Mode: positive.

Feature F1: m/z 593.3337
strong (>30%): 344.174 [C19H24N2O4+•] 593.334 [precursor] 343.166 [C19H23N2O4+] 285.076 [C16H13O5+]
medium (5-30%): 468.250 [C26H34N3O5+] 285.160 [C17H21N2O2+] 469.257
weak (<5%): 447.129 271.144 345.173 164.071
Which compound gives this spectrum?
Ion C33H45N4O6+, likely [M+H]+ of C33H44N4O6; structure open. Likely class: Tetrapyrroles and derivatives. Estimated probability 0.72. Eluted at 2.9 min.
Structure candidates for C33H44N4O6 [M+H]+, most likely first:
- CCC1=C(C)C(Cc2[nH]c(C=C3N=C(CC4NC(=O)C(C)C4CC)C(C)=C3CCC(=O)O)c(CCC(=O)O)c2C)NC1=O (in silico) 0.16
- other 0.84

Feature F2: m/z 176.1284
strong (>30%): 176.128 [precursor] 140.107 [C8H14NO+ (loss of 2 H2O)] 101.060 [C5H9O2+ (loss of C3H9NO)]
medium (5-30%): 112.112 [C7H14N+ (loss of CH2O2 + H2O)] 158.118 [C8H16NO2+ (loss of H2O)] 76.076 [C3H10NO+]
weak (<5%): 83.049 [C5H7O+ (loss of C3H11NO2)] 82.065 [C5H8N+ (loss of C3H10O3)] 134.045 88.040 130.123 84.081 102.091 112.076
Best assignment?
[M+H]+ of C8H17NO3; best candidate, uncertain: 5-(2-hydroxypropylamino)pentanoic acid, CC(O)CNCCCCC(=O)O. Estimated probability 0.63. Eluted at 0.6 min.
Structure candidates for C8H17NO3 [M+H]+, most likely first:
- 5-(2-hydroxypropylamino)pentanoic acid, CC(O)CNCCCCC(=O)O 0.63
- other 0.37

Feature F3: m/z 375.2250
strong (>30%): 375.224 [precursor] 147.113 [C6H15N2O2+] 201.123 [C9H17N2O3+] 130.086 [C6H12NO2+] 260.197 [C12H26N3O3+] 84.081 [C5H10N+] 129.102 [C6H13N2O+] 86.097 [C5H12N+]
medium (5-30%): 183.114 [C9H15N2O2+] 358.198 [C16H28N3O6+ (loss of NH3)] 141.102 [C7H13N2O+] 242.187 [C12H24N3O2+]
weak (<5%): 101.107 [C5H13N2+] 138.092 [C8H12NO+] 187.109 [C8H15N2O3+] 198.005 156.103 [C8H14NO2+] 308.104 310.182 148.906
Which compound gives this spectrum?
Tentatively aspartylisoleucyllysine, CCC(C)C(NC(=O)C(N)CC(=O)O)C(=O)NC(CCCCN)C(=O)O or a related isomer (C16H30N4O6, [M+H]+). Likely class: Polypeptides. Estimated probability 0.52. Eluted at 0.6 min.
Structure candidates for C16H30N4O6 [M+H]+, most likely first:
- aspartylisoleucyllysine, CCC(C)C(NC(=O)C(N)CC(=O)O)C(=O)NC(CCCCN)C(=O)O 0.06
- aspartylleucyllysine, CC(C)CC(NC(=O)C(N)CC(=O)O)C(=O)NC(CCCCN)C(=O)O 0.04
- other 0.90

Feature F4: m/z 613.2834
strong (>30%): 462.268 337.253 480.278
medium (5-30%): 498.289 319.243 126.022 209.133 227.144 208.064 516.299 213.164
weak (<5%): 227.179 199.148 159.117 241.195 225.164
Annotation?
Composition C26H49N2O10S2+; not identified further. Eluted at 2.8 min.

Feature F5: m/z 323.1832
strong (>30%): 127.087 [C6H11N2O+] 264.135 [C13H18N3O3+ (loss of CH5N3)]
medium (5-30%): 238.155 [C12H20N3O2+ (loss of C2H3N3O)] 176.070 [C10H10NO2+] 219.077 [C11H11N2O3+] 323.184 [precursor] 84.081 [C5H10N+]
weak (<5%): 101.107 [C5H13N2+] 150.055 [C8H8NO2+] 312.854 312.811
Identity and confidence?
Ion formula probably C14H23N6O3+. Estimated probability 0.58. Eluted at 0.7 min.

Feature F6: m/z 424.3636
strong (>30%): 89.060 239.149 [C10H23O6+] 133.086
medium (5-30%): 177.112 90.977 151.097 [C6H15O4+] 220.935
weak (<5%): 195.123 [C8H19O5+] 288.922
Identity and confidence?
Likely Laureth-5, CCCCCCCCCCCCOCCOCCOCCOCCOCCO or a close isomer (C22H46O6, [M+NH4]+). Likely class: Organooxygen compounds. Estimated probability 0.78. Eluted at 6.8 min.
Structure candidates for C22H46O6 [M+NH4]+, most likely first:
- Laureth-5, CCCCCCCCCCCCOCCOCCOCCOCCOCCO 0.49
- CCCCCCCCCCC(C)OCCOCCOCCOCCOCCO 0.17
- CCCCCCCCCC(CC)OCCOCCOCCOCCOCCO 0.09
- CCCCCCCC(CCCC)OCCOCCOCCOCCOCCO 0.04
- other 0.21

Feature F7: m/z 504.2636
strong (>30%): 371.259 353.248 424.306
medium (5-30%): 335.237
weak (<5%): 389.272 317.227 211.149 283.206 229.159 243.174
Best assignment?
Ion formula probably C24H42NO8S+. Eluted at 3.5 min.

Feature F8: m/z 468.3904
strong (>30%): 89.060 283.175 [C12H27O7+] 133.086
medium (5-30%): 177.112 128.954 195.124 [C8H19O5+]
weak (<5%): 239.150 [C10H23O6+] 151.097
Best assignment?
Ion C24H54NO7+, likely [M+NH4]+ of C24H50O7; structure open. Likely class: Organooxygen compounds. Estimated probability 0.84. Eluted at 6.8 min.
Structure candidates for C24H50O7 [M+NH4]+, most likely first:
- Hexaethylene glycol monododecyl ether, CCCCCCCCCCCCOCCOCCOCCOCCOCCOCCO 0.38
- CCCCCCCCCCC(C)OCCOCCOCCOCCOCCOCCO (in silico) 0.05
- other 0.57

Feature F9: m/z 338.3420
strong (>30%): 338.342 [precursor] 97.101 [C7H13+] 83.086 [C6H11+] 321.316 [C22H41O+ (loss of NH3)] 95.086 [C7H11+] 303.305 [C22H39+ (loss of H2O + NH3)] 81.070 [C6H9+]
medium (5-30%): 135.117 [C10H15+] 109.101 [C8H13+] 121.101 [C9H13+] 111.117 [C8H15+] 149.133 [C11H17+] 100.076 [C5H10NO+] 111.080 [C7H11O+] 114.091 [C6H12NO+] 107.086 [C8H11+] 125.096 [C8H13O+] 97.065 [C6H9O+] 163.148 [C12H19+] 93.070 [C7H9+] 123.117 [C9H15+] 85.101 [C6H13+]
Which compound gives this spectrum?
Ion C22H44NO+, likely [M+H]+ of C22H43NO; structure open. Likely class: Fatty Acyls. Estimated probability 0.98. Eluted at 7.2 min.

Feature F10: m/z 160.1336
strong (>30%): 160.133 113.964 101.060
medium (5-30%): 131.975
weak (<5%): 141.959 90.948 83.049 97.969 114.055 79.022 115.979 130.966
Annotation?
Ion formula probably C8H18NO2+. Eluted at 0.5 min.

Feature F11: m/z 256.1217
strong (>30%): 85.029 [C4H5O2+] 91.039 [C3H7O3+] 221.085 [C9H17O4S+ (loss of H2O + NH3)] 97.029 [C5H5O2+] 127.039 [C6H7O3+] 145.050 [C6H9O4+] 203.074 [C9H15O3S+ (loss of 2 H2O + NH3)] 89.042 [C4H9S+]
medium (5-30%): 163.060 [C6H11O5+ (loss of C3H11NS)] 161.027 [C6H9O3S+ (loss of C3H13NO2)] 99.044 [C5H7O2+] 119.053 [C5H11OS+] 143.016 [C6H7O2S+] 77.006 [C2H5OS+] 131.053 [C6H11OS+] 167.086 115.039 [C5H7O3+] 143.053 [C7H11OS+] 109.029 [C6H5O2+]
weak (<5%): 185.063 [C9H13O2S+ (loss of H9NO3)] 101.006 [C4H5OS+] 89.006
Annotation?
[M+NH4]+ of C9H18O5S; best candidate, uncertain: IPTG, CC(C)SC1OC(CO)C(O)C(O)C1O. Likely class: Organooxygen compounds. Estimated probability 0.59. Eluted at 0.8 min.
Structure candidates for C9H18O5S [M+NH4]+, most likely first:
- IPTG, CC(C)SC1OC(CO)C(O)C(O)C1O 0.59
- 2-(hydroxymethyl)-6-propylsulfanyloxane-3,4,5-triol, CCCSC1OC(CO)C(O)C(O)C1O 0.11
- CC(C)SC1OC(C(O)CO)C(O)C1O 0.04
- CCCSC1OC(C(O)CO)C(O)C1O 0.03
- other 0.23

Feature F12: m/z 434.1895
strong (>30%): 434.189 [precursor]
medium (5-30%): 169.097 [C8H13N2O2+] 201.069 323.158 [C12H27N4O2S2+] 127.087 [C6H11N2O+] 416.180 [C17H30N5O3S2+ (loss of H2O)]
weak (<5%): 306.130 [C12H24N3O2S2+] 392.179 [C15H30N5O3S2+ (loss of C2H2O)] 235.058 257.198 [C12H25N4O2+] 272.143 [C12H22N3O2S+] 240.171 [C12H22N3O2+] 304.115 [C12H22N3O2S2+] 374.169 [C15H28N5O2S2+ (loss of C2H4O2)] 112.039 [C5H6NO2+] 112.112 [C7H14N+] 266.099 [C9H20N3O2S2+] 183.113 [C9H15N2O2+] 151.087 [C8H11N2O+] 417.162 [C17H29N4O4S2+ (loss of NH3)] 252.083 159.058 [C6H11N2OS+]
What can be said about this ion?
Ion C17H32N5O4S2+, likely [M+H]+ of C17H31N5O4S2; structure open. Likely class: Carboxylic acids and derivatives. Estimated probability 0.85. Eluted at 0.7 min.

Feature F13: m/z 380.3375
strong (>30%): 195.123 [C8H19O5+] 89.060 133.086
medium (5-30%): 177.113 151.096 [C6H15O4+] 107.070 [C4H11O3+]
weak (<5%): 321.210 339.221
Annotation?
Tentatively 3,6,9,12-Tetraoxatetracosan-1-ol, CCCCCCCCCCCCOCCOCCOCCOCCO or a related isomer (C20H42O5, [M+NH4]+). Likely class: Organooxygen compounds. Estimated probability 0.69. Eluted at 6.8 min.
Structure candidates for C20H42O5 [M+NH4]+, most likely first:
- 3,6,9,12-Tetraoxatetracosan-1-ol, CCCCCCCCCCCCOCCOCCOCCOCCO 0.69
- 2-[2-[2-(2-dodecan-2-yloxyethoxy)ethoxy]ethoxy]ethanol, CCCCCCCCCCC(C)OCCOCCOCCOCCO 0.09
- 2-[2-[2-(2-dodecan-3-yloxyethoxy)ethoxy]ethoxy]ethanol, CCCCCCCCCC(CC)OCCOCCOCCOCCO 0.06
- other 0.16

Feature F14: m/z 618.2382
strong (>30%): 148.004 520.271 [C26H43NNaO6S+ (loss of H2O4S)] 395.256 502.260 [C25H42O8S+•] 484.250 [C25H40O7S+•]
medium (5-30%): 538.281 [C26H45NNaO7S+ (loss of SO3)] 359.234 377.246
weak (<5%): 413.266 [C24H38NaO4+] 337.252 319.242 484.319 295.206
Annotation?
Tentatively 3-Sulfocholyltaurine, CC(CCC(=O)NCCS(=O)(=O)O)C1CCC2C3C(O)CC4CC(OS(=O)(=O)O)CCC4(C)C3CC(O)C12C or a related isomer (C26H45NO10S2, [M+Na]+). Likely class: Steroids and steroid derivatives. Estimated probability 0.52. Eluted at 2.8 min.
Structure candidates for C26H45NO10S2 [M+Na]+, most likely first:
- 3-Sulfocholyltaurine, CC(CCC(=O)NCCS(=O)(=O)O)C1CCC2C3C(O)CC4CC(OS(=O)(=O)O)CCC4(C)C3CC(O)C12C 0.14
- CC(CCC(=O)NCCS(=O)(=O)O)C1CCC2C3C(OS(=O)(=O)O)CC4CC(O)CCC4(C)C3CC(O)C12C 0.09
- CC(CCC(=O)NCCS(=O)(=O)O)C1CCC2C3C(OS(=O)(=O)O)C(O)C4CC(O)CCC4(C)C3CCC12C 0.07
- other 0.70

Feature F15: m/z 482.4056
strong (>30%): 89.060 283.175 [C12H27O7+] 133.086
medium (5-30%): 177.112 90.977 195.124 [C8H19O5+]
weak (<5%): 239.149 [C10H23O6+] 158.965 226.953 87.045 423.362 221.139 441.373
Identity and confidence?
Ion C25H56NO7+, likely [M+NH4]+ of C25H52O7; structure open. Likely class: Organooxygen compounds. Estimated probability 0.88. Eluted at 7.1 min.
Structure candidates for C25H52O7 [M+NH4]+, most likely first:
- CCCCCCCCCCCCCOCCOCCOCCOCCOCCOCCO 0.27
- CCCCCCCCCCCC(C)OCCOCCOCCOCCOCCOCCO (in silico) 0.08
- other 0.65

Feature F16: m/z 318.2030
strong (>30%): 159.113 [C7H15N2O2+]
medium (5-30%): 187.108 [C8H15N2O3+] 173.129 [C8H17N2O2+] 86.097 [C5H12N+] 87.056 [C3H7N2O+] 114.091 [C6H12NO+] 201.124 [C9H17N2O3+] 132.102 [C6H14NO2+]
weak (<5%): 231.170 219.135
Annotation?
Ion C14H28N3O5+, likely [M+H]+ of C14H27N3O5; structure open. Estimated probability 0.99. Eluted at 2.1 min.
Structure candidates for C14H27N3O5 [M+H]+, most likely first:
- Ser-Val-Leu, CC(C)CC(NC(=O)C(NC(=O)C(N)CO)C(C)C)C(=O)O 0.25
- Ser-Val-Ile, CCC(C)C(NC(=O)C(NC(=O)C(N)CO)C(C)C)C(=O)O 0.12
- other 0.63

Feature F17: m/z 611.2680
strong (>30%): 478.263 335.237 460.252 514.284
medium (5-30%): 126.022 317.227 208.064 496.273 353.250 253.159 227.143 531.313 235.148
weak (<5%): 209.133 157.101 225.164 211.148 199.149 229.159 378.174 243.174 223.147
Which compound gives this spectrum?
Ion C26H47N2O10S2+, likely [M+NH4]+ of C26H43NO10S2; structure open. Eluted at 2.7 min.

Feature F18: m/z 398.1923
strong (>30%): 398.192 [precursor] 352.187 [C17H26N3O5+ (loss of CH2O2)]
medium (5-30%): 334.175 [C17H24N3O4+ (loss of CH2O2 + H2O)] 316.165 [C17H22N3O3+ (loss of CH6O4)] 86.096 [C5H12N+] 120.080 [C8H10N+] 184.073 [C9H12O4+•] 352.227 252.025 110.071 [C5H8N3+]
weak (<5%): 157.049 [C7H9O4+] 298.155 [C17H20N3O2+] 156.077 [C6H10N3O2+] 319.073 130.065 [C9H8N+] 107.891
Annotation?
Ion formula probably C18H28N3O7+. This scan alone may not settle the call. Estimated probability 0.71. Eluted at 2.1 min.

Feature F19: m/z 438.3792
strong (>30%): 89.060 239.149 [C10H23O6+] 133.086
medium (5-30%): 177.113 151.097 [C6H15O4+]
weak (<5%): 195.123 [C8H19O5+] 90.977
What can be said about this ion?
Ion C23H52NO6+, likely [M+NH4]+ of C23H48O6; structure open. Likely class: Organooxygen compounds. Estimated probability 0.89. Eluted at 7.2 min.
Structure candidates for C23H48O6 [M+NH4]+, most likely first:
- 2-[2-[2-[2-(2-tridecoxyethoxy)ethoxy]ethoxy]ethoxy]ethanol, CCCCCCCCCCCCCOCCOCCOCCOCCOCCO 0.20
- CCCCCCCCCCCC(C)OCCOCCOCCOCCOCCO (in silico) 0.11
- other 0.69

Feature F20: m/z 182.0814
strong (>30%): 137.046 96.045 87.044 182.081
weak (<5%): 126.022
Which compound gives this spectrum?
Composition C9H12NO3+; not identified further. This scan alone may not settle the call. Eluted at 0.6 min.

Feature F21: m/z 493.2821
strong (>30%): 493.282 [precursor]
medium (5-30%): 265.086 [C17H13O3+] 155.118 [C8H15N2O+] 251.071 [C16H11O3+] 119.049 [C8H7O+] 98.097 [C6H12N+] 464.256 [C27H34N3O4+ (loss of CH3N)] 229.203 [C11H25N4O+] 120.057 [C8H8O+•]
weak (<5%): 112.112 [C7H14N+] 450.240 [C26H32N3O4+ (loss of C2H5N)] 100.076 [C5H10NO+] 476.256 [C28H34N3O4+ (loss of NH3)] 214.192 [C11H24N3O+] 322.144 [C20H20NO3+] 212.176 [C11H22N3O+] 129.139 [C7H17N2+] 419.196 [C25H27N2O4+ (loss of C3H10N2)] 84.081 [C5H10N+] 253.086 [C16H13O3+] 269.081 91.054 [C7H7+]
Best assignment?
Tentatively O=C1C2c3cc(ccc3OC2c2ccc(O)cc2)C2CC(O)=NCCCN1CCCCNCCCN2 or a related isomer (C28H36N4O4, [M+H]+). Estimated probability 0.52. Eluted at 2.2 min.
Structure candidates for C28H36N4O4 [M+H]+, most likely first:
- O=C1C2c3cc(ccc3OC2c2ccc(O)cc2)C2CC(O)=NCCCN1CCCCNCCCN2 0.35
- O=C1CC2NCCCNCCCCN(CCCN1)C(=O)C=Cc1ccc(O)c(c1)Oc1ccc2cc1 0.12
- O=C1CC2NCCCNCCCCN(CCCN1)C(=O)C1c3c(cccc32)OC1c1ccc(O)cc1 0.11
- O=C1CC2NCCCCNCCCN(CCCN1)C(=O)C1c3cc2ccc3OC1c1ccc(O)cc1 0.06
- other 0.36

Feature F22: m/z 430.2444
strong (>30%): 216.123 [C10H18NO4+] 430.244 [precursor]
medium (5-30%): 123.117 [C9H15+] 159.065 [C7H11O4+] 115.039 [C5H7O3+] 102.092 [C5H12NO+] 81.070 [C6H9+] 84.081 [C5H10N+ tetrahydropyridinium (piperidine type)] 99.044 [C5H7O2+]
weak (<5%): 176.092 [C7H14NO4+] 242.138 90.977
What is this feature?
Likely COC(=O)CCC(=O)OCCN1C(C)(C)CC(OC(=O)CCC(=O)OC)CC1(C)C (C21H35NO8, [M+H]+). Likely class: Carboxylic acids and derivatives. Estimated probability 0.78. Eluted at 2.4 min.
Structure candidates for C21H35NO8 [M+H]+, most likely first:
- COC(=O)CCC(=O)OCCN1C(C)(C)CC(OC(=O)CCC(=O)OC)CC1(C)C 0.78
- other 0.22

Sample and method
Organism: Mus musculus
MS platform: Q Exactive
Preparation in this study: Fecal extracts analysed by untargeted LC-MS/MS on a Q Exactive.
Treatment: BSH active (BSH+)
Material: feces
Medium: normal chow diet
Title: BSH diet mouse fecal QE
Repository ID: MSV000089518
